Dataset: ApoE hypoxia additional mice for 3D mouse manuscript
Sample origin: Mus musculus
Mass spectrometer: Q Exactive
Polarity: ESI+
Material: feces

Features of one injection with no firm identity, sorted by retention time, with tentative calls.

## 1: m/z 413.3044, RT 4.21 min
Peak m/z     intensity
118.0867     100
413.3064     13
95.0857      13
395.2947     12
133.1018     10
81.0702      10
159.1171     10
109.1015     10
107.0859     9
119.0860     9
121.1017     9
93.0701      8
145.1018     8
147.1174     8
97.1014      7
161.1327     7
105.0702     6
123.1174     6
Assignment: Ion formula C27H41O3+; adduct and structure open. Some main peaks are unassigned, so the spectrum may be mixed.

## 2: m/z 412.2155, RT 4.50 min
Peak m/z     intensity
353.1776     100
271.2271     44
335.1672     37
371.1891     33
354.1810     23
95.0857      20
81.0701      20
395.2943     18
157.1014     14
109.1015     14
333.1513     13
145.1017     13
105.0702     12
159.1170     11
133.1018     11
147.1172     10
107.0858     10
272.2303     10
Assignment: Small ions: 159.1170 C12H15+, 157.1014 C12H13+, 147.1172 C11H15+, 145.1017 C11H13+, 133.1018 C10H13+, 109.1015 C8H13+, 107.0858 C8H11+, 105.0702 C8H9+, 95.0857 C7H11+, 81.0701 C6H9+.

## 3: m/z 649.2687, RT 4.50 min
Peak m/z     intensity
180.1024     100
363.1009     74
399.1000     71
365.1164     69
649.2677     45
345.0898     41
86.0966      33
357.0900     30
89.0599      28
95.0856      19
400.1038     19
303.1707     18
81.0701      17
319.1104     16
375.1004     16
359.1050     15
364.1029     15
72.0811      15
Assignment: Small ions: 95.0856 C7H11+, 89.0599 C4H9O2+, 86.0966 C5H12N+, 81.0701 C6H9+, 72.0811 C4H10N+. Formula candidates: C40H38N2NaO5+, score 0.16.

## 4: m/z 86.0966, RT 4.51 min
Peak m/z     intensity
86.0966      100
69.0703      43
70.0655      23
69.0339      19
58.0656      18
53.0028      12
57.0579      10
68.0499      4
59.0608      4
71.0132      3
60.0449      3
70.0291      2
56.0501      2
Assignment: Tentatively Piperidine, C1CCNCC1 (C5H11N, [M+H]+). Estimated probability 0.65.
Ranked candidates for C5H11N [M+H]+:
Piperidine, C1CCNCC1, p=0.65
pentan-2-imine, CCCC(C)=N, p=0.09
none of these, p=0.26
Peak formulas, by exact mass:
m/z 56.0501 C3H6N+ (loss of C2H6)
m/z 58.0656 C3H8N+ (loss of C2H4)
m/z 69.0703 C5H9+ (loss of NH3)
m/z 70.0655 C4H8N+ (loss of CH4)
m/z 86.0966 precursor

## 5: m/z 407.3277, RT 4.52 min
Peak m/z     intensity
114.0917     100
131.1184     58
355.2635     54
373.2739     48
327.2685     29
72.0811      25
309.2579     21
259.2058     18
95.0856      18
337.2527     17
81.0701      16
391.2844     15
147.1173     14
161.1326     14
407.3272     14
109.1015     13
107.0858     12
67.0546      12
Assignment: Tentative composition C24H43N2O3+. A better scan would help confirm this. Estimated probability 0.90.
Peak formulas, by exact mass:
m/z 67.0546 C5H7+
m/z 72.0811 C4H10N+
m/z 81.0701 C6H9+
m/z 95.0856 C7H11+
m/z 107.0858 C8H11+
m/z 109.1015 C8H13+
m/z 114.0917 C6H12NO+
m/z 131.1184 C6H15N2O+
m/z 147.1173 C11H15+
m/z 161.1326 C12H17+
m/z 259.2058 C18H27O+
m/z 309.2579 C23H33+ (loss of CH10N2O3)
m/z 327.2685 C23H35O+ (loss of CH8N2O2)
m/z 407.3272 precursor

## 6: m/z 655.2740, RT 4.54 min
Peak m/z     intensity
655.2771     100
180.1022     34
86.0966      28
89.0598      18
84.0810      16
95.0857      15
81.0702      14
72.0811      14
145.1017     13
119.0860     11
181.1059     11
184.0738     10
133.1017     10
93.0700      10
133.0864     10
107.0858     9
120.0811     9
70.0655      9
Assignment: Small ions: 145.1017 C11H13+, 133.1017 C10H13+, 133.0864 C6H13O3+, 120.0811 C8H10N+, 119.0860 C9H11+, 107.0858 C8H11+, 95.0857 C7H11+, 93.0700 C7H9+, 89.0598 C4H9O2+, 86.0966 C5H12N+, 84.0810 C5H10N+, 81.0702 C6H9+, 72.0811 C4H10N+, 70.0655 C4H8N+.

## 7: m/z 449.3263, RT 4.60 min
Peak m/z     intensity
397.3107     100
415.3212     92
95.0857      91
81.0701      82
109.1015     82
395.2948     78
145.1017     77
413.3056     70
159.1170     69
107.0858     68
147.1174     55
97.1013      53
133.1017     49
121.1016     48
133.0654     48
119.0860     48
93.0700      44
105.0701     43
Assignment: Ion formula C27H45O5+; adduct and structure open. Estimated probability 1.00.
Peak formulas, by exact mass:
m/z 81.0701 C6H9+
m/z 93.0700 C7H9+
m/z 95.0857 C7H11+
m/z 97.1013 C7H13+
m/z 105.0701 C8H9+
m/z 107.0858 C8H11+
m/z 109.1015 C8H13+
m/z 119.0860 C9H11+
m/z 133.0654 C9H9O+
m/z 133.1017 C10H13+
m/z 145.1017 C11H13+
m/z 147.1174 C11H15+
m/z 159.1170 C12H15+
m/z 395.2948 C27H39O2+ (loss of 3 H2O)
m/z 413.3056 C27H41O3+ (loss of 2 H2O)

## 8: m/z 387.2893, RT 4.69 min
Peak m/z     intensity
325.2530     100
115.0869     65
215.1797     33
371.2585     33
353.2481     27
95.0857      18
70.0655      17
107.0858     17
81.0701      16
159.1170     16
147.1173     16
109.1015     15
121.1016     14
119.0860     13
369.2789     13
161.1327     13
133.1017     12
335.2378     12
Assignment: Losses from the precursor: H2O to 369.2789. Small ions: 161.1327 C12H17+, 159.1170 C12H15+, 147.1173 C11H15+, 133.1017 C10H13+, 119.0860 C9H11+, 115.0869 C5H11N2O+, 109.1015 C8H13+, 107.0858 C8H11+, 95.0857 C7H11+, 81.0701 C6H9+, 70.0655 C4H8N+.

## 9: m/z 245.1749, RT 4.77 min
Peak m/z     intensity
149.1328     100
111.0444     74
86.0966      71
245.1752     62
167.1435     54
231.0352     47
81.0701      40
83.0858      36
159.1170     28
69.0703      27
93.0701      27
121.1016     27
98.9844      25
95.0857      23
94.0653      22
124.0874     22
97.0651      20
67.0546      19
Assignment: Small ions: 167.1435 C11H19O+, 124.0874 C6H10N3+, 97.0651 C6H9O+, 95.0857 C7H11+, 94.0653 C6H8N+, 86.0966 C5H12N+, 83.0858 C6H11+, 81.0701 C6H9+, 69.0703 C5H9+, 67.0546 C5H7+.

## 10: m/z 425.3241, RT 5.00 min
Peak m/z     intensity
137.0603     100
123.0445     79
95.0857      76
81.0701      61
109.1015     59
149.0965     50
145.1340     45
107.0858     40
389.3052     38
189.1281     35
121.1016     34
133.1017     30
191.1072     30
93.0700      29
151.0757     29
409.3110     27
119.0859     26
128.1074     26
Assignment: Small ions: 149.0965 C10H13O+, 145.1340 C7H17N2O+, 137.0603 C8H9O2+, 133.1017 C10H13+, 128.1074 C7H14NO+, 123.0445 C7H7O2+, 119.0859 C9H11+, 109.1015 C8H13+, 107.0858 C8H11+, 95.0857 C7H11+, 93.0700 C7H9+, 81.0701 C6H9+.

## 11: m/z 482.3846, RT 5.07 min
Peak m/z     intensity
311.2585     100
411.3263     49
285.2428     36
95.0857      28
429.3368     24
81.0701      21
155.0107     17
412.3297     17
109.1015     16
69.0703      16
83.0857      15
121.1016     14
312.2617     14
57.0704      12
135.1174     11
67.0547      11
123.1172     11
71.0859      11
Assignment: Formula candidates: C28H52NO5+, score 0.77. Under C28H52NO5+: main product ions: 429.3368 C28H45O3+, 411.3263 C28H43O2+, 311.2585 C19H35O3+, 285.2428 C17H33O3+, 135.1174 C10H15+, 123.1172 C9H15+, 109.1015 C8H13+, 95.0857 C7H11+, 83.0857 C6H11+, 81.0701 C6H9+, 71.0859 C5H11+, 69.0703 C5H9+, 67.0547 C5H7+, 57.0704 C4H9+.

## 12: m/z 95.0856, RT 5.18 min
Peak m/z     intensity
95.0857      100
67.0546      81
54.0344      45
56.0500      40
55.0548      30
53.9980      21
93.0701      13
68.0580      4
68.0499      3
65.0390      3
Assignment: Ion formula C7H11+; adduct and structure open.

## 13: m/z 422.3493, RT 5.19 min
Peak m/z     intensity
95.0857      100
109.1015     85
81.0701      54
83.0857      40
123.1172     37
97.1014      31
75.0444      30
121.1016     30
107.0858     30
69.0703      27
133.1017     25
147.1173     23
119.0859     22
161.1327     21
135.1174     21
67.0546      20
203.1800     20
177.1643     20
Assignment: C22H48NO6+; most likely C22H44O6 as [M+NH4]+. No structure assigned. A better scan would help confirm this. Estimated probability 0.76.
Peak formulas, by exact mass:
m/z 67.0546 C5H7+
m/z 69.0703 C5H9+
m/z 75.0444 C3H7O2+
m/z 81.0701 C6H9+
m/z 83.0857 C6H11+
m/z 95.0857 C7H11+
m/z 97.1014 C7H13+
m/z 107.0858 C8H11+
m/z 109.1015 C8H13+
m/z 119.0859 C9H11+
m/z 123.1172 C9H15+
m/z 133.1017 C10H13+
m/z 135.1174 C10H15+
m/z 147.1173 C11H15+
m/z 161.1327 C12H17+
m/z 177.1643 C13H21+
m/z 203.1800 C15H23+

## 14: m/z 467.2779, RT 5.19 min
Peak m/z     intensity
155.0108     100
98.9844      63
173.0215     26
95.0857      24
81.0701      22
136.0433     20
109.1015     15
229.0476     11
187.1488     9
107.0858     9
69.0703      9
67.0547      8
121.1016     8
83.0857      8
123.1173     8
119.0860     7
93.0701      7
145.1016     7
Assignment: C22H44O8P+; most likely C22H43O8P as [M+H]+. No structure assigned. Estimated probability 0.89.
Peak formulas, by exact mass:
m/z 67.0547 C5H7+
m/z 69.0703 C5H9+
m/z 81.0701 C6H9+
m/z 83.0857 C6H11+
m/z 93.0701 C7H9+
m/z 95.0857 C7H11+
m/z 98.9844 H4O4P+
m/z 107.0858 C8H11+
m/z 109.1015 C8H13+
m/z 119.0860 C9H11+
m/z 123.1173 C9H15+
m/z 145.1016 C11H13+
m/z 155.0108 C3H8O5P+
m/z 173.0215 C3H10O6P+
m/z 187.1488 C14H19+
m/z 229.0476 C6H14O7P+

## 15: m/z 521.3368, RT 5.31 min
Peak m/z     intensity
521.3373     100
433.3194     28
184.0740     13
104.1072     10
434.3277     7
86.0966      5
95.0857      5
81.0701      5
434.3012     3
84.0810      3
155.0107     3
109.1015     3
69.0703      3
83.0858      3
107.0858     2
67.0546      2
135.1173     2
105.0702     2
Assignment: Small ions: 135.1173 C10H15+, 109.1015 C8H13+, 107.0858 C8H11+, 105.0702 C8H9+, 104.1072 C5H14NO+, 95.0857 C7H11+, 86.0966 C5H12N+, 84.0810 C5H10N+, 83.0858 C6H11+, 81.0701 C6H9+, 69.0703 C5H9+, 67.0546 C5H7+. Formula candidates: C25H50N2O7P+, score 0.15.

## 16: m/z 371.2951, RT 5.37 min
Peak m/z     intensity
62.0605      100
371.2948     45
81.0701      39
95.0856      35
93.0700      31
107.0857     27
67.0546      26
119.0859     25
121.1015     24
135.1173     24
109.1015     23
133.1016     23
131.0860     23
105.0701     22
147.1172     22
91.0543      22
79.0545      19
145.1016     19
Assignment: Ion formula C25H39O2+; adduct and structure open. Estimated probability 1.00.
Ranked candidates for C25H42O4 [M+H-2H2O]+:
Methyl Deoxycholate, COC(=O)CCC(C)C1CCC2C3CCC4CC(O)CCC4(C)C3CC(O)C12C, p=0.08
COC(=O)CCC(C)C1CCC2C3CCC4CC(O)CCC4(C)C3C(O)CC12C, p=0.03
none of these, p=0.89
Peak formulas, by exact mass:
m/z 67.0546 C5H7+
m/z 79.0545 C6H7+
m/z 81.0701 C6H9+
m/z 91.0543 C7H7+
m/z 93.0700 C7H9+
m/z 95.0856 C7H11+
m/z 105.0701 C8H9+
m/z 107.0857 C8H11+
m/z 109.1015 C8H13+
m/z 119.0859 C9H11+
m/z 131.0860 C10H11+
m/z 133.1016 C10H13+
m/z 135.1173 C10H15+
m/z 145.1016 C11H13+
m/z 147.1172 C11H15+
m/z 371.2948 precursor

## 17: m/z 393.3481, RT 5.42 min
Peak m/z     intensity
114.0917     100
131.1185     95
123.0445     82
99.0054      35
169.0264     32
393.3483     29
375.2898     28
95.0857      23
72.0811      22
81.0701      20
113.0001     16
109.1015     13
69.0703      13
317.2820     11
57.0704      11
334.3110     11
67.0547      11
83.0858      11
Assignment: Tentative composition C24H45N2O2+. Estimated probability 0.70.
Peak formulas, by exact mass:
m/z 57.0704 C4H9+
m/z 67.0547 C5H7+
m/z 69.0703 C5H9+
m/z 72.0811 C4H10N+
m/z 81.0701 C6H9+
m/z 83.0858 C6H11+
m/z 95.0857 C7H11+
m/z 109.1015 C8H13+
m/z 114.0917 C6H12NO+
m/z 123.0445 C7H7O2+
m/z 131.1185 C6H15N2O+
m/z 334.3110 C22H40NO+ (loss of C2H5NO)
m/z 393.3483 precursor

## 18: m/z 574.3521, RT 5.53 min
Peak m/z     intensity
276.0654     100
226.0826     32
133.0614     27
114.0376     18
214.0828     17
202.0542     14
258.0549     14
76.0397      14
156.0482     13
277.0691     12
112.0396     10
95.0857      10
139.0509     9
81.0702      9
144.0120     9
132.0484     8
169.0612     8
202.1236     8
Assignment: Small ions: 169.0612 C7H9N2O3+, 139.0509 C6H7N2O2+, 112.0396 C5H6NO2+, 95.0857 C7H11+, 81.0702 C6H9+, 76.0397 C2H6NO2+.

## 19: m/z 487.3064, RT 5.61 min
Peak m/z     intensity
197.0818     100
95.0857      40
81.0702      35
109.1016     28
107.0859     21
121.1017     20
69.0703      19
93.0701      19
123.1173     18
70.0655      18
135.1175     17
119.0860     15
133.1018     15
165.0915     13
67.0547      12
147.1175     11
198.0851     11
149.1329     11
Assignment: Small ions: 149.1329 C11H17+, 147.1175 C11H15+, 135.1175 C10H15+, 133.1018 C10H13+, 123.1173 C9H15+, 119.0860 C9H11+, 109.1016 C8H13+, 107.0859 C8H11+, 95.0857 C7H11+, 93.0701 C7H9+, 81.0702 C6H9+, 70.0655 C4H8N+, 69.0703 C5H9+, 67.0547 C5H7+.

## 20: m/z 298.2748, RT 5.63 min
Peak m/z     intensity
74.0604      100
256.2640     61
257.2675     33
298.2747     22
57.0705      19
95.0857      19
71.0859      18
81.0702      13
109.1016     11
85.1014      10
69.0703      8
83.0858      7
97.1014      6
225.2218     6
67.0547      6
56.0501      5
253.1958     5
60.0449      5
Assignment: Tentative composition C18H36NO2+. Estimated probability 0.69.
Ranked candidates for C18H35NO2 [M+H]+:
N-acetylhexadecanamide, CCCCCCCCCCCCCCCC(=O)NC(C)=O, p=0.17
none of these, p=0.83
Peak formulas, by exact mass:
m/z 56.0501 C3H6N+
m/z 57.0705 C4H9+
m/z 60.0449 C2H6NO+
m/z 67.0547 C5H7+
m/z 69.0703 C5H9+
m/z 71.0859 C5H11+
m/z 74.0604 C3H8NO+
m/z 81.0702 C6H9+
m/z 83.0858 C6H11+
m/z 85.1014 C6H13+
m/z 95.0857 C7H11+
m/z 97.1014 C7H13+
m/z 109.1016 C8H13+
m/z 225.2218 C15H29O+ (loss of C3H7NO)
m/z 256.2640 C16H34NO+ (loss of C2H2O)
m/z 298.2747 precursor

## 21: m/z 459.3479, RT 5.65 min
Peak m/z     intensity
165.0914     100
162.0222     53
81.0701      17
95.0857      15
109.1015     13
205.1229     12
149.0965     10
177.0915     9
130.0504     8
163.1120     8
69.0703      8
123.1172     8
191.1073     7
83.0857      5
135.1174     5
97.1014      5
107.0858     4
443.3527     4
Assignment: C29H47O4+; most likely C29H46O4 as [M+H]+. No structure assigned. Class: Prenol lipids. Estimated probability 0.70.
Ranked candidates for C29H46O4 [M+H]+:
CC(=CCCC(C)CCCC(C)CCCC1(C)CCc2c(C)c(O)c(C)c(C)c2O1)C(=O)O (in silico), p=0.14
Cc1c(C)c2c(c(C=O)c1O)CCC(C)(C(=O)CCC(C)CCCC(C)CCCC(C)C)O2, p=0.10
none of these, p=0.76
Peak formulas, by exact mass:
m/z 69.0703 C5H9+
m/z 81.0701 C6H9+
m/z 83.0857 C6H11+
m/z 95.0857 C7H11+
m/z 97.1014 C7H13+
m/z 107.0858 C8H11+
m/z 109.1015 C8H13+
m/z 123.1172 C9H15+
m/z 135.1174 C10H15+
m/z 149.0965 C10H13O+
m/z 163.1120 C11H15O+
m/z 165.0914 C10H13O2+
m/z 177.0915 C11H13O2+
m/z 191.1073 C12H15O2+
m/z 205.1229 C13H17O2+

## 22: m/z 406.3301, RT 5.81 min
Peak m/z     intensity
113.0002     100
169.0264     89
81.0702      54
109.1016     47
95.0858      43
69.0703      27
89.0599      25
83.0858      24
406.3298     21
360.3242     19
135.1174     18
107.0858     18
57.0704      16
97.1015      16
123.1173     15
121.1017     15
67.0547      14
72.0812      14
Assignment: Losses from the precursor: CH2O2 to 360.3242. Small ions: 135.1174 C10H15+, 123.1173 C9H15+, 109.1016 C8H13+, 107.0858 C8H11+, 97.1015 C7H13+, 95.0858 C7H11+, 89.0599 C4H9O2+, 83.0858 C6H11+, 81.0702 C6H9+, 72.0812 C4H10N+, 69.0703 C5H9+, 67.0547 C5H7+, 57.0704 C4H9+.

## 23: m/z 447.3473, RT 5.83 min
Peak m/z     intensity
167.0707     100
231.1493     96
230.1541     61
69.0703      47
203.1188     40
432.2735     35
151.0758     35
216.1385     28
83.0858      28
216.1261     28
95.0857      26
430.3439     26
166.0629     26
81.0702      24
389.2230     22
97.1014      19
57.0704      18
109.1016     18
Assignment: Tentative composition C28H47O4+. Estimated probability 0.53.
Peak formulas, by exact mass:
m/z 57.0704 C4H9+
m/z 69.0703 C5H9+
m/z 81.0702 C6H9+
m/z 83.0858 C6H11+
m/z 95.0857 C7H11+
m/z 97.1014 C7H13+
m/z 109.1016 C8H13+
m/z 151.0758 C9H11O2+
m/z 166.0629 C9H10O3+•
m/z 167.0707 C9H11O3+
m/z 430.3439 C28H46O3+•

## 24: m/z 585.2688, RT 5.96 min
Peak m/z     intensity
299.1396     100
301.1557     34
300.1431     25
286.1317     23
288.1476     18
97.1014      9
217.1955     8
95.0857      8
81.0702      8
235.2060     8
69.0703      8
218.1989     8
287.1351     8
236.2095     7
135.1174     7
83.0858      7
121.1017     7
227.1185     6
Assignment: Small ions: 135.1174 C10H15+, 97.1014 C7H13+, 95.0857 C7H11+, 83.0858 C6H11+, 81.0702 C6H9+, 69.0703 C5H9+.

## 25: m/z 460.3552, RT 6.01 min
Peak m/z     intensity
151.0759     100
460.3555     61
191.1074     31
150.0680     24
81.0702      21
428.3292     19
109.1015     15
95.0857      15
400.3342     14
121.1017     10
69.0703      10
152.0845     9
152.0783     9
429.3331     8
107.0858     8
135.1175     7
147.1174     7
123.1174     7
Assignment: Losses from the precursor: CH4O to 428.3292, C2H4O2 to 400.3342. Formula candidates: C25H51NO4P+, score 0.83. If right, neutral C25H50NO4P, [M+H]+. Under C25H51NO4P+: peaks explained: 428.3292 C24H47NO3P+, 147.1174 C11H15+, 135.1175 C10H15+, 123.1174 C9H15+, 109.1015 C8H13+, 107.0858 C8H11+, 95.0857 C7H11+, 81.0702 C6H9+, 69.0703 C5H9+.
